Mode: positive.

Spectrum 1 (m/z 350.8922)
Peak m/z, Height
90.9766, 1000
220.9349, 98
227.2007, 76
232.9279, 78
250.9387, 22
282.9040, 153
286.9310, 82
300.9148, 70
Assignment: Likely inorganic or metal-containing ion. tR 4.6 min.

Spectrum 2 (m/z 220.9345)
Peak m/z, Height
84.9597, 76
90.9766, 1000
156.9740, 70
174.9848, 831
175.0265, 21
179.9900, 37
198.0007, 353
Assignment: Likely inorganic or metal-containing ion. tR 4.6 min.

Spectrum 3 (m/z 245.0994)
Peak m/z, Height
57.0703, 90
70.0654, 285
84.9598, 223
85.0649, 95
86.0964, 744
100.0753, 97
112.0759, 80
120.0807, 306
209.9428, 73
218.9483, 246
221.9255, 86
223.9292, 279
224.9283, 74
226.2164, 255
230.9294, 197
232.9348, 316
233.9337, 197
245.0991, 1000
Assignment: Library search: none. No confident formula. Small ions: 120.0807 C8H10N+, 112.0759 C6H10NO+, 86.0964 C5H12N+, 85.0649 C5H9O+, 70.0654 C4H8N+, 57.0703 C4H9+. Often a marker: 120.0807 (phenylalanine immonium), 86.0964 (leucine or isoleucine immonium), 70.0654 (proline immonium); isomers are possible. tR 4.6 min.

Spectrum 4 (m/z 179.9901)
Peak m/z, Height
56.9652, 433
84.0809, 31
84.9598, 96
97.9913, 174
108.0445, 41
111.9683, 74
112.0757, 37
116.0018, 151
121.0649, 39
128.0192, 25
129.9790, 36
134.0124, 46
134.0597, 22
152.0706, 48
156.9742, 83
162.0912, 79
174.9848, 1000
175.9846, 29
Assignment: Likely calcium adduct ion: CaC5H6N3S+. tR 4.6 min.

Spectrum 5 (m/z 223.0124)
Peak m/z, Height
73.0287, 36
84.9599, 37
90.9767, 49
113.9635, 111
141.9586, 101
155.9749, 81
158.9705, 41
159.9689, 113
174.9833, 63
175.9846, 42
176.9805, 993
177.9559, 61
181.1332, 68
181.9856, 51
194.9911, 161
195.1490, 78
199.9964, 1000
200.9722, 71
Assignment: Likely inorganic or metal-containing ion. tR 4.6 min.

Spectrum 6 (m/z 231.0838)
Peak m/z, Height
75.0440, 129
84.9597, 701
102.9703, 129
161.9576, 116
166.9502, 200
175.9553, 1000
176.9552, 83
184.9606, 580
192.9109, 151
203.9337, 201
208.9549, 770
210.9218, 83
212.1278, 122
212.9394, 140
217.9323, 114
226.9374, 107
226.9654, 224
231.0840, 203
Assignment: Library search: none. No confident formula. Small ions: 75.0440 C3H7O2+. tR 4.7 min.

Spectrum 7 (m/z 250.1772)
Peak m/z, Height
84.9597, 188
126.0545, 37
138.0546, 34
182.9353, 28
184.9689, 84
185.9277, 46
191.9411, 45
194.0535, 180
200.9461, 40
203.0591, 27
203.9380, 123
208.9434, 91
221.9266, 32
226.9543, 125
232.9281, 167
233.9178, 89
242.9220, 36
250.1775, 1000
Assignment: Likely inorganic or metal-containing ion. tR 4.7 min.

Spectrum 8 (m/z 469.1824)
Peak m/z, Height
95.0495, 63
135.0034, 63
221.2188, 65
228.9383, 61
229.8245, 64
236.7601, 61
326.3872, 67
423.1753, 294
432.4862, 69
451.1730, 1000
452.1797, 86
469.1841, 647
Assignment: Tentative composition C24H30NaO8+. This scan alone may not settle the call. tR 4.7 min.
Annotated peaks: m/z 95.0495 C6H7O+; m/z 451.1730 C24H28NaO7+ (loss of H2O); m/z 469.1841 C24H30NaO8+ precursor

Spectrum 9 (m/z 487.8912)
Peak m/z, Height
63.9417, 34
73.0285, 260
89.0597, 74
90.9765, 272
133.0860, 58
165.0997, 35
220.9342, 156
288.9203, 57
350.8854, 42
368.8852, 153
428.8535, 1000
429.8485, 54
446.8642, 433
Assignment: Likely inorganic or metal-containing ion. tR 4.7 min.

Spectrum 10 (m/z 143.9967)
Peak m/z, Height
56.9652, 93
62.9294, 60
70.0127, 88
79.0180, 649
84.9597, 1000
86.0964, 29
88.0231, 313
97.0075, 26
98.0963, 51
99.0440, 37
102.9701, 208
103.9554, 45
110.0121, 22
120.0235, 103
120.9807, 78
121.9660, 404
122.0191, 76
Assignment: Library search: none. No confident formula. Small ions: 79.0180 C5H3O+. tR 4.7 min.

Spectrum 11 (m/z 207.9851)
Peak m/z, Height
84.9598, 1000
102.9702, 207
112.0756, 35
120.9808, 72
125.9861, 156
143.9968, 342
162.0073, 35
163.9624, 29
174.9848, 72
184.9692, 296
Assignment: Likely inorganic or metal-containing ion. tR 4.7 min.

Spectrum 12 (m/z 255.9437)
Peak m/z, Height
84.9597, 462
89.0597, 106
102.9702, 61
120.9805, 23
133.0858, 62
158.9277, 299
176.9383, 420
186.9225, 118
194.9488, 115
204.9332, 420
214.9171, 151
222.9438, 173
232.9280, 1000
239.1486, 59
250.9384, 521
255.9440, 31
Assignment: Likely inorganic or metal-containing ion. tR 4.7 min.

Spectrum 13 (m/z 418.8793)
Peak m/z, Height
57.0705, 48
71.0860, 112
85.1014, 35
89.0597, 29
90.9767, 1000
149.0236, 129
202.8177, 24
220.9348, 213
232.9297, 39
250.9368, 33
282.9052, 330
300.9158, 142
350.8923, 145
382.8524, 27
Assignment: Likely inorganic or metal-containing ion. tR 4.7 min.

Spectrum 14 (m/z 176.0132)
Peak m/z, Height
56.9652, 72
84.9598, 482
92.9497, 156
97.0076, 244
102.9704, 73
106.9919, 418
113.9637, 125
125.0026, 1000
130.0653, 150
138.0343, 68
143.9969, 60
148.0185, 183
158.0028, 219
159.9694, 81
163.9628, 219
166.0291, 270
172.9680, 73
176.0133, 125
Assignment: Likely calcium adduct ion: CaC6H6N3O+. tR 4.7 min.

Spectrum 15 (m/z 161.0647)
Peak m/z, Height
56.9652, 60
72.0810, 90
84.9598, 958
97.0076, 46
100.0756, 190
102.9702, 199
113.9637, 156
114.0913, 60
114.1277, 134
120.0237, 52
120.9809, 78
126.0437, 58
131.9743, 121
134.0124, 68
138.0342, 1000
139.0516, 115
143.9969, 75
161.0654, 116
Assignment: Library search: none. No confident formula. tR 4.7 min.

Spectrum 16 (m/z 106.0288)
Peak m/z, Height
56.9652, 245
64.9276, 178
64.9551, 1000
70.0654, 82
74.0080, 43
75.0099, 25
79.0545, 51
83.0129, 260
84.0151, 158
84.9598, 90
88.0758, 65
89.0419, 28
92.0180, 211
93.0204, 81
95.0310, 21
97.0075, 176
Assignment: Tentative composition C6H4NO+. Possibly formed in the source. Much of the strong signal is not assigned to this ion. tR 4.7 min.

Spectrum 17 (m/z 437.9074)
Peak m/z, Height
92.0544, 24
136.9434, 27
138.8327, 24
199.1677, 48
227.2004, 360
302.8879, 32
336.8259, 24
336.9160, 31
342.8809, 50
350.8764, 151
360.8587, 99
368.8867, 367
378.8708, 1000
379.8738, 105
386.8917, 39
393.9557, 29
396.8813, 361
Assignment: Likely inorganic or metal-containing ion. tR 4.7 min.

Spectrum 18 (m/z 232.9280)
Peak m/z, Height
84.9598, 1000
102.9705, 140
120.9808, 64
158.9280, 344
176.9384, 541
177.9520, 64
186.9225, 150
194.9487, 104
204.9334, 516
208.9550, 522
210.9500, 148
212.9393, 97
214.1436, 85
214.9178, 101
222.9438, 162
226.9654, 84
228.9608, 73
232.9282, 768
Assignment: Likely inorganic or metal-containing ion. tR 4.7 min.

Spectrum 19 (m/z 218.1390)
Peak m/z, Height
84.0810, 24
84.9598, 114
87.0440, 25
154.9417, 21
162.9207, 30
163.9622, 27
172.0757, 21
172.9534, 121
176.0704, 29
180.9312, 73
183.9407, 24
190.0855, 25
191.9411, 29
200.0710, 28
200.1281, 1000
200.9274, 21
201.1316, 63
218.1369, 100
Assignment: Tentative composition C10H20NO4+. tR 4.8 min.
Annotated peaks: m/z 200.1281 C10H18NO3+ (loss of H2O); m/z 218.1369 C10H20NO4+ precursor

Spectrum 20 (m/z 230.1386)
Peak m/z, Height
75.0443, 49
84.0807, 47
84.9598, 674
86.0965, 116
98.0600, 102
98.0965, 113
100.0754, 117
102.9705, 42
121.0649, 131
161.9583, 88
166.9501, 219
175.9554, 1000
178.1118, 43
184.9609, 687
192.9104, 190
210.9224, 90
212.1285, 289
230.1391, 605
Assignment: Tentative composition C11H20NO4+. This ion alone may not settle the call. Much of the strong signal is not assigned to this ion. tR 4.8 min.

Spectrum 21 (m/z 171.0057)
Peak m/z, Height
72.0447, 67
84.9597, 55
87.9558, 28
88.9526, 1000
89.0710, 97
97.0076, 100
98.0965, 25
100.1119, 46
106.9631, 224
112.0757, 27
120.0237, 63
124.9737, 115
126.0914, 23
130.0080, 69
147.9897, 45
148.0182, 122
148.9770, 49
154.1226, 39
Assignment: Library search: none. No confident formula. tR 4.8 min.

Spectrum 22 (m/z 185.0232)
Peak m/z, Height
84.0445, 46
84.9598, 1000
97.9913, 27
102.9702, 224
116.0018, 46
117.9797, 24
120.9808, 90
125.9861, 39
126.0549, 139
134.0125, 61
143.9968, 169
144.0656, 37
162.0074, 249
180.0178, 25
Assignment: Likely calcium adduct ion: CaC5H9N2O3+. tR 4.8 min.

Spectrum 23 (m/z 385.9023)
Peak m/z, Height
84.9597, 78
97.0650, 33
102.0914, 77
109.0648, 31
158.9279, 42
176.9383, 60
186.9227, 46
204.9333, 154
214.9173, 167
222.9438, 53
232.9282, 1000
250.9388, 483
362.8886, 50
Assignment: Likely inorganic or metal-containing ion. tR 4.8 min.

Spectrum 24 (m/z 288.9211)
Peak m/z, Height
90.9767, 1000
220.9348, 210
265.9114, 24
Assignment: Likely inorganic or metal-containing ion. tR 4.8 min.

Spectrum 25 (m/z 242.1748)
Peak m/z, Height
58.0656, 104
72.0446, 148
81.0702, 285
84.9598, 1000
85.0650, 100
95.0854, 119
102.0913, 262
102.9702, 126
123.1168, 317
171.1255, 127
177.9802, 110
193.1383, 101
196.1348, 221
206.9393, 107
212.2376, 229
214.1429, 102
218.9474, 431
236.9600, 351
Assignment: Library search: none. No confident formula. Losses from the precursor: C2H4 to 214.1429. Small ions: 123.1168 C9H15+, 102.0913 C5H12NO+, 95.0854 C7H11+, 85.0650 C5H9O+, 81.0702 C6H9+, 72.0446 C3H6NO+, 58.0656 C3H8N+. tR 4.8 min.

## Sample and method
Instrument: Q Exactive
Study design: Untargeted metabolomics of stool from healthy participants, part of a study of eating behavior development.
Run type: blank
Method: C18 RP-UHPLC, Q Exactive, positive mode
Dataset: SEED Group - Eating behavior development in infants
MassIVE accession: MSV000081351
